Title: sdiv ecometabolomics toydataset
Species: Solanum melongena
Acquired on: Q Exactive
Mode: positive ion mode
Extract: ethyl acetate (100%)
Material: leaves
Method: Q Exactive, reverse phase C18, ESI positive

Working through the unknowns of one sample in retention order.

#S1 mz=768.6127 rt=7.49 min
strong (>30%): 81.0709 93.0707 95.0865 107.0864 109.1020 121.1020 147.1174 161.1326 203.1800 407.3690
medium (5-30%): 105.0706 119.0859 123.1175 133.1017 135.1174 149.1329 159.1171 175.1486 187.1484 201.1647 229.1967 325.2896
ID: Ion C48H82NO6+, likely [M+NH4]+ of C48H78O6; structure open. Estimated probability 0.84.
Annotated peaks: 407.3690 = C30H47+ | 325.2896 = C24H37+ | 229.1967 = C17H25+ | 203.1800 = C15H23+ | 201.1647 = C15H21+ | 187.1484 = C14H19+ | 175.1486 = C13H19+ | 161.1326 = C12H17+ | 159.1171 = C12H15+ | 149.1329 = C11H17+ | 147.1174 = C11H15+ | 135.1174 = C10H15+ | 133.1017 = C10H13+ | 123.1175 = C9H15+ | 121.1020 = C9H13+ | 119.0859 = C9H11+ | 109.1020 = C8H13+ | 107.0864 = C8H11+ | 105.0706 = C8H9+ | 95.0865 = C7H11+ | 93.0707 = C7H9+ | 81.0709 = C6H9+

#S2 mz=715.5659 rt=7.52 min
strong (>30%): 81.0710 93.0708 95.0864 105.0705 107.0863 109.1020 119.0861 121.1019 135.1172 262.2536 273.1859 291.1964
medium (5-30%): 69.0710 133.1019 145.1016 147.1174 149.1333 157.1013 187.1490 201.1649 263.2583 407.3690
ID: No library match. Tentative formulas, best first: C48H75O4+, score 0.38. By mass alone: 157.1013 C12H13+, 149.1333 C11H17+, 147.1174 C11H15+, 145.1016 C11H13+, 135.1172 C10H15+, 133.1019 C10H13+, 121.1019 C9H13+, 119.0861 C9H11+, 109.1020 C8H13+, 107.0863 C8H11+, 105.0705 C8H9+, 95.0864 C7H11+, 93.0708 C7H9+.

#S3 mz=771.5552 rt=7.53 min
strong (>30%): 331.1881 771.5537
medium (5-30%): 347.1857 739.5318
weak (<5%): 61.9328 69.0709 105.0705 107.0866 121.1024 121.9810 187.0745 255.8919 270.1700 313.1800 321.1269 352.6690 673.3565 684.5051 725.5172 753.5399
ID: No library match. No confident formula. Losses from the precursor: CH4O to 739.5318, C2H6O to 725.5172. By mass alone: 107.0866 C8H11+, 105.0705 C8H9+.

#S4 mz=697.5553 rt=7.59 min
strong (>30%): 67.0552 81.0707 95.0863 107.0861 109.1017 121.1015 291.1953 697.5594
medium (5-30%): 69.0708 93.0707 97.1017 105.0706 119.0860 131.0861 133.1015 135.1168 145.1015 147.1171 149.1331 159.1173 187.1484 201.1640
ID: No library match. Tentative formulas, best first: C48H73O3+, score 0.56. The first would be C48H72O3 as [M+H]+. If C48H73O3+: fragments: 291.1953 C18H27O3+, 201.1640 C15H21+, 187.1484 C14H19+, 159.1173 C12H15+, 149.1331 C11H17+, 147.1171 C11H15+, 145.1015 C11H13+, 135.1168 C10H15+, 133.1015 C10H13+, 131.0861 C10H11+, 121.1015 C9H13+, 119.0860 C9H11+, 109.1017 C8H13+, 107.0861 C8H11+, 105.0706 C8H9+, 97.1017 C7H13+, 95.0863 C7H11+, 93.0707 C7H9+, 81.0707 C6H9+, 69.0708 C5H9+, 67.0552 C5H7+.

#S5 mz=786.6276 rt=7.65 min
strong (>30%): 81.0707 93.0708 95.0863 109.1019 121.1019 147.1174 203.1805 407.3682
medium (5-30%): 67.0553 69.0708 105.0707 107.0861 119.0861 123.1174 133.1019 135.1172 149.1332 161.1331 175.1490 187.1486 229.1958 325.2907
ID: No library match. No confident formula. By mass alone: 161.1331 C12H17+, 149.1332 C11H17+, 147.1174 C11H15+, 135.1172 C10H15+, 133.1019 C10H13+, 123.1174 C9H15+, 121.1019 C9H13+, 119.0861 C9H11+, 109.1019 C8H13+, 107.0861 C8H11+, 105.0707 C8H9+, 95.0863 C7H11+, 93.0708 C7H9+, 81.0707 C6H9+, 69.0708 C5H9+.

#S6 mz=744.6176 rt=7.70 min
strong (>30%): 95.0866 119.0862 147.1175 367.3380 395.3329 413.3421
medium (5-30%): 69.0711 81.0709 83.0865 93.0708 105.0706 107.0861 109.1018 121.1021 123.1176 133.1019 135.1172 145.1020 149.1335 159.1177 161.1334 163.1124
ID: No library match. No confident formula. By mass alone: 163.1124 C11H15O+, 161.1334 C12H17+, 159.1177 C12H15+, 149.1335 C11H17+, 147.1175 C11H15+, 145.1020 C11H13+, 135.1172 C10H15+, 133.1019 C10H13+, 123.1176 C9H15+, 121.1021 C9H13+, 119.0862 C9H11+, 109.1018 C8H13+, 107.0861 C8H11+, 105.0706 C8H9+, 95.0866 C7H11+, 93.0708 C7H9+, 83.0865 C6H11+.

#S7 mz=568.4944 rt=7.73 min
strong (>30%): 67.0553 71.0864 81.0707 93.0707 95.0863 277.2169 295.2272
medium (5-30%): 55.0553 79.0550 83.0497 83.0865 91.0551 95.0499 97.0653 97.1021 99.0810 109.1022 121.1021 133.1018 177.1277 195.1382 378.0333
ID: Ion C34H66NO5+, likely [M+NH4]+ of C34H62O5; structure open. Estimated probability 0.76.
Annotated peaks: 295.2272 = C18H31O3+ | 277.2169 = C18H29O2+ | 195.1382 = C12H19O2+ | 177.1277 = C12H17O+ | 133.1018 = C10H13+ | 121.1021 = C9H13+ | 109.1022 = C8H13+ | 99.0810 = C6H11O+ | 97.1021 = C7H13+ | 97.0653 = C6H9O+ | 95.0863 = C7H11+ | 95.0499 = C6H7O+ | 93.0707 = C7H9+ | 91.0551 = C7H7+ | 83.0865 = C6H11+ | 83.0497 = C5H7O+ | 81.0707 = C6H9+ | 79.0550 = C6H7+ | 71.0864 = C5H11+ | 67.0553 = C5H7+ | 55.0553 = C4H7+

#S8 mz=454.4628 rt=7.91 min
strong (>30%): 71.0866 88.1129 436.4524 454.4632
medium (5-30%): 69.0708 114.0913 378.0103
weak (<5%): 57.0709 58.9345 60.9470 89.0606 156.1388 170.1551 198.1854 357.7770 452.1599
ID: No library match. No confident formula. Losses from the precursor: H2O to 436.4524. By mass alone: 88.1129 C5H14N+, 69.0708 C5H9+.

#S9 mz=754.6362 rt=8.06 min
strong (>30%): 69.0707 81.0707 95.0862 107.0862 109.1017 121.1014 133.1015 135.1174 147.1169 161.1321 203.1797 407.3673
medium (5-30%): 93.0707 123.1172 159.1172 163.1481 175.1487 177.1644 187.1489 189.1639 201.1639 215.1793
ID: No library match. Tentative formulas, best first: C48H84NO5+, score 0.47. By mass alone: 163.1481 C12H19+, 159.1172 C12H15+, 147.1169 C11H15+, 135.1174 C10H15+, 133.1015 C10H13+, 123.1172 C9H15+, 121.1014 C9H13+, 109.1017 C8H13+, 107.0862 C8H11+, 95.0862 C7H11+, 93.0707 C7H9+, 81.0707 C6H9+, 69.0707 C5H9+.

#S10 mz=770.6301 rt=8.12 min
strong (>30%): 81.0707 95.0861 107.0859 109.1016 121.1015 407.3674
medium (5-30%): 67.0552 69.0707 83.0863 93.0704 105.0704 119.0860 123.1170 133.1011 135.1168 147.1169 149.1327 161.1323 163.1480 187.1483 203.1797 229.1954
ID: Ion C48H84NO6+, likely [M+NH4]+ of C48H80O6; structure open. Estimated probability 0.84.
Annotated peaks: 407.3674 = C30H47+ | 229.1954 = C17H25+ | 203.1797 = C15H23+ | 187.1483 = C14H19+ | 163.1480 = C12H19+ | 161.1323 = C12H17+ | 149.1327 = C11H17+ | 147.1169 = C11H15+ | 135.1168 = C10H15+ | 133.1011 = C10H13+ | 123.1170 = C9H15+ | 121.1015 = C9H13+ | 119.0860 = C9H11+ | 109.1016 = C8H13+ | 107.0859 = C8H11+ | 105.0704 = C8H9+ | 95.0861 = C7H11+ | 93.0704 = C7H9+ | 83.0863 = C6H11+ | 81.0707 = C6H9+ | 69.0707 = C5H9+ | 67.0552 = C5H7+

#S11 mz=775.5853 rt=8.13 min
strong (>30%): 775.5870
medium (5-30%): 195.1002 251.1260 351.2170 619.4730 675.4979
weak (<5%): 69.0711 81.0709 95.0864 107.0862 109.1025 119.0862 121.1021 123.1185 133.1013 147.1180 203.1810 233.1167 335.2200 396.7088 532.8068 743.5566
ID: Tentative composition C48H80NaO6+. Estimated probability 0.55.
Annotated peaks: 775.5870 = precursor | 675.4979 = C42H68NaO5+ (loss of C6H12O) | 335.2200 = C18H32NaO4+ | 251.1260 = C12H20NaO4+ | 233.1167 = C12H18NaO3+ | 203.1810 = C15H23+ | 195.1002 = C9H16NaO3+ | 147.1180 = C11H15+ | 133.1013 = C10H13+ | 121.1021 = C9H13+ | 119.0862 = C9H11+ | 109.1025 = C8H13+ | 107.0862 = C8H11+ | 95.0864 = C7H11+ | 81.0709 = C6H9+ | 69.0711 = C5H9+

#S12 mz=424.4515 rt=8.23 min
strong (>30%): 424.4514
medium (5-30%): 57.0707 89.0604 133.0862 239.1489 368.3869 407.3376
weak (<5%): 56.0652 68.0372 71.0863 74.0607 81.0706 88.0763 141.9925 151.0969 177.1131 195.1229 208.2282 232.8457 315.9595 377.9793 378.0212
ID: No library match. No confident formula. By mass alone: 133.0862 C6H13O3+, 89.0604 C4H9O2+, 88.0763 C4H10NO+, 74.0607 C3H8NO+, 71.0863 C5H11+, 57.0707 C4H9+.

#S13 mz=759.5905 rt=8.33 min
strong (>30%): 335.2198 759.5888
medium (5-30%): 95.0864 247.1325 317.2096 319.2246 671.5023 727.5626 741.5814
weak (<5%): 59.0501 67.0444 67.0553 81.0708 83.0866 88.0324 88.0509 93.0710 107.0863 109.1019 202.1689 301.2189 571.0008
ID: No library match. No confident formula. Losses from the precursor: H2O to 741.5814. By mass alone: 109.1019 C8H13+, 95.0864 C7H11+, 81.0708 C6H9+.

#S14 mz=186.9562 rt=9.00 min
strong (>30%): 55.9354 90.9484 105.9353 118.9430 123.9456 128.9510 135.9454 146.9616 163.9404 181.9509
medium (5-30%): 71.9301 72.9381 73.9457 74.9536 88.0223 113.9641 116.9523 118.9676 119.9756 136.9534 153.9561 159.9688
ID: Reads as inorganic or metal-containing ion. Estimated probability 0.80.
